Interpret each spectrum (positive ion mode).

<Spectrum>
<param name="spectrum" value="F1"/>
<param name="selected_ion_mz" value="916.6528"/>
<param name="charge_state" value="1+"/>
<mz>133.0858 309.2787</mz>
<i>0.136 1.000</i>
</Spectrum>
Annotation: [M+NH4]+ of C46H90O16; probably CCCCCCCCC=CCCCCCCCC(=O)OCCOCCOCCOCCOCCOCCOCCOCCOCCOCCOCCOCCOCCOCCO or a near isomer. Estimated probability 0.73. It comes off at 1385 s.
Structure candidates for C46H90O16 [M+NH4]+, most likely first: 0.73 CCCCCCCCC=CCCCCCCCC(=O)OCCOCCOCCOCCOCCOCCOCCOCCOCCOCCOCCOCCOCCOCCO | 0.27 none of these
Assigned peaks: 309.2787 C20H37O2+ | 133.0858 C6H13O3+

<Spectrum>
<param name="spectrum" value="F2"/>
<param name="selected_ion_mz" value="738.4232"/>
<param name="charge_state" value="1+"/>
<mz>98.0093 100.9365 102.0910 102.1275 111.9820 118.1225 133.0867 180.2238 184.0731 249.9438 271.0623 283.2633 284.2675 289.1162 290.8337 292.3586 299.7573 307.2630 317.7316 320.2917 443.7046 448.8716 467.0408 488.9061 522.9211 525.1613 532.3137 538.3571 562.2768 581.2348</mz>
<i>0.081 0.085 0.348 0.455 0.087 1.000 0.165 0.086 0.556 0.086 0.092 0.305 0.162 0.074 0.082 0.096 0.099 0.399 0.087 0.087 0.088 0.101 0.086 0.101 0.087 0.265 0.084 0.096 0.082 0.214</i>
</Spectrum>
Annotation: Fragments with one fitting formula: 118.1225 C6H16NO+, 102.1275 C6H16N+. No confident formula. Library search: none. It comes off at 1386 s.

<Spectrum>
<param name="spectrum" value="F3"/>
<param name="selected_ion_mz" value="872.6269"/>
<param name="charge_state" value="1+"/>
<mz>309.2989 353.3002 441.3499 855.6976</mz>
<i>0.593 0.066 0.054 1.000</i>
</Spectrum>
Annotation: The ion is C44H90NO15+. A better scan would help confirm this. Some main peaks are unassigned, so the spectrum may be mixed. It comes off at 1397 s.

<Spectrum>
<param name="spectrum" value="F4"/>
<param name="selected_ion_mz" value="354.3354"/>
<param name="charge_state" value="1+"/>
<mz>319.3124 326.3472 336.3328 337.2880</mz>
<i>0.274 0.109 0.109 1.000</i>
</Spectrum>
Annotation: Ion formula probably C22H44NO2+. A better scan would help confirm this. Some main peaks are unassigned, so the spectrum may be mixed. It comes off at 1405 s.

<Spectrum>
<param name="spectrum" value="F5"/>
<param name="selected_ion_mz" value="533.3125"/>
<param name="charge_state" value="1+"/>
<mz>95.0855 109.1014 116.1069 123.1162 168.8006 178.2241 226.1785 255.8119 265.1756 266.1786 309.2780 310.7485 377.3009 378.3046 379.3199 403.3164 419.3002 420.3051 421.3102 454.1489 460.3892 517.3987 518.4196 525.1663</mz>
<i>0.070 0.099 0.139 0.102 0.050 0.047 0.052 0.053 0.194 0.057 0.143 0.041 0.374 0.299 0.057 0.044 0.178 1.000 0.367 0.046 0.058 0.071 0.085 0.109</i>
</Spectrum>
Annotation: Fragments with one fitting formula: 123.1162 C9H15+, 116.1069 C6H14NO+, 109.1014 C8H13+, 95.0855 C7H11+. No confident formula. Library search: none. It comes off at 1408 s.

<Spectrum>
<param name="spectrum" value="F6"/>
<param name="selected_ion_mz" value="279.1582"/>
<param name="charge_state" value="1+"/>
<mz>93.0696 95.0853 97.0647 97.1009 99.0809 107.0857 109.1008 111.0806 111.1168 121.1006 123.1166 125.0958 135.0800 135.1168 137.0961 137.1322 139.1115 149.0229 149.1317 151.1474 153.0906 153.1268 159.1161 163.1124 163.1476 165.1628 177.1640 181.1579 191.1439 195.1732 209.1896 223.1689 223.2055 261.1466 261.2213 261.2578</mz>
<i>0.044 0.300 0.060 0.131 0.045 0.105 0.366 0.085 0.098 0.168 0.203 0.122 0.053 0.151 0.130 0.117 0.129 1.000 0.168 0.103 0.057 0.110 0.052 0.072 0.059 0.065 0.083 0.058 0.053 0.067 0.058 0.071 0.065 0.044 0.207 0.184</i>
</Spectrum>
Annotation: Likely formula C16H22O4 ([M+H]+, ion C16H23O4+). Likely class: Benzene and substituted derivatives. Estimated probability 0.94. It comes off at 1415 s.
Structure candidates for C16H22O4 [M+H]+, most likely first: 0.20 Dibutyl phthalate, CCCCOC(=O)c1ccccc1C(=O)OCCCC | 0.11 Diisobutyl phthalate, CC(C)COC(=O)c1ccccc1C(=O)OCC(C)C | 0.06 MEHP, CCCCC(CC)COC(=O)c1ccccc1C(=O)O | 0.04 Octyl hydrogen phthalate, CCCCCCCCOC(=O)c1ccccc1C(=O)O | 0.59 none of these
Assigned peaks: 261.1466 C16H21O3+ (loss of H2O) | 223.1689 C14H23O2+ (loss of C2O2) | 195.1732 C13H23O+ (loss of C3O3) | 181.1579 C12H21O+ (loss of C4H2O3) | 177.1640 C13H21+ (loss of C3H2O4) | 165.1628 C12H21+ (loss of C4H2O4) | 163.1476 C12H19+ (loss of C4H4O4) | 163.1124 C11H15O+ (loss of C5H8O3) | 159.1161 C12H15+ (loss of C4H8O4) | 153.1268 C10H17O+ (loss of C6H6O3) | 153.0906 C9H13O2+ (loss of C7H10O2) | 151.1474 C11H19+ (loss of C5H4O4) | 149.1317 C11H17+ (loss of C5H6O4) | 149.0229 C8H5O3+ (loss of C8H18O) | 139.1115 C9H15O+ (loss of C7H8O3) | 137.1322 C10H17+ (loss of C6H6O4) | 137.0961 C9H13O+ (loss of C7H10O3) | 135.1168 C10H15+ (loss of C6H8O4) | 135.0800 C9H11O+ (loss of C7H12O3) | 125.0958 C8H13O+ (loss of C8H10O3) | 123.1166 C9H15+ (loss of C7H8O4) | 121.1006 C9H13+ (loss of C7H10O4) | 111.1168 C8H15+ (loss of C8H8O4) | 111.0806 C7H11O+ (loss of C9H12O3) | 109.1008 C8H13+ (loss of C8H10O4) | 107.0857 C8H11+ (loss of C8H12O4) | 99.0809 C6H11O+ (loss of C10H12O3) | 97.1009 C7H13+ (loss of C9H10O4) | 97.0647 C6H9O+ (loss of C10H14O3) | 95.0853 C7H11+ (loss of C9H12O4) | 93.0696 C7H9+ (loss of C9H14O4)

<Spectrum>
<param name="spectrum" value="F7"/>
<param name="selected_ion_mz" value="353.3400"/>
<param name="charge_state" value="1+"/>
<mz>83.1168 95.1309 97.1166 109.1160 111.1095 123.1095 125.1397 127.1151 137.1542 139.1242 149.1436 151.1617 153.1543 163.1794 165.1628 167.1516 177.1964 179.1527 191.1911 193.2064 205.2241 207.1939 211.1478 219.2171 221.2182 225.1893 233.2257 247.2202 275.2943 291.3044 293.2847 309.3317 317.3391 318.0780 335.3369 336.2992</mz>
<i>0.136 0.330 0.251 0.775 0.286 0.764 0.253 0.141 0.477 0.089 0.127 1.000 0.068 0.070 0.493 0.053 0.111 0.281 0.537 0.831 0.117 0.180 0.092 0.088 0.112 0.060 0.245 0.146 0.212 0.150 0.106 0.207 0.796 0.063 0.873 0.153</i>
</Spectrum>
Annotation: The ion is C23H45O2+. A better scan would help confirm this. Some main peaks are unassigned, so the spectrum may be mixed. It comes off at 1416 s.

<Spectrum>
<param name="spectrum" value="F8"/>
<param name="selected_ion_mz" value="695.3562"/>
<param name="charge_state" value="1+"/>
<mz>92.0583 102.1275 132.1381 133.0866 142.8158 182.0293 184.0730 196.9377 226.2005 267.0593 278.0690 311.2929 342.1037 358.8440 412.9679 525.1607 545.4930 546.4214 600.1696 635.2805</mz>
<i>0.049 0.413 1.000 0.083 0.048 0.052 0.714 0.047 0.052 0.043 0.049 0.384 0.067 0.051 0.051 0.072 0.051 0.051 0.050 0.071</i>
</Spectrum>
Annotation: Fragments with one fitting formula: 132.1381 C7H18NO+, 102.1275 C6H16N+. No confident formula. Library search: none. It comes off at 1429 s.

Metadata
Organism or sample type: Homo sapiens
Instrument: LTQ Orbitrap Velos
Material: primary lung fibroblasts
Treatment: mock infection (control)
Time: 48 h
Method: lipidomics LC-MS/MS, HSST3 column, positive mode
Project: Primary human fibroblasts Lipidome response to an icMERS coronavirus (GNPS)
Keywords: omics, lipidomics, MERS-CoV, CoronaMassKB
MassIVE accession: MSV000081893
